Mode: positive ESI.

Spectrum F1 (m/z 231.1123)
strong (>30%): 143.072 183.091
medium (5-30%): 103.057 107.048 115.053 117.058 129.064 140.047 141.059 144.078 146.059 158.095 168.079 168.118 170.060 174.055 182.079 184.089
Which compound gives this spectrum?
C13H15N2O2+; most likely C13H14N2O2 as [M+H]+. No structure assigned. tR 170 s.
Structure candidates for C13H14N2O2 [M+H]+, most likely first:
- Tetrahydroharman-3-carboxylic acid, CC1NC(C(=O)O)Cc2c1[nH]c1ccccc21 0.37
- OCC(O)C1=NC=CC2c3ccccc3NC12 (in silico) 0.03
- something else 0.60
Annotated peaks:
- 117.058 C8H7N+•
- 143.072 C10H9N+•
- 170.060 C11H8NO+ loss of C2H7NO
- 174.055 C10H8NO2+ loss of C3H7N
- 183.091 C12H11N2+ loss of CH4O2

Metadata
Organism listed for the study: Pseudomonas aeruginosa group
Acquired on: maXis
Study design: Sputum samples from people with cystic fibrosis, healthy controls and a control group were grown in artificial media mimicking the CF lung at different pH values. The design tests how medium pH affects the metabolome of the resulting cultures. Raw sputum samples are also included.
Setting: pH 5
Material: sputum culture in artificial CF medium
Health: cystic fibrosis
Title: WinCF pH Experiments
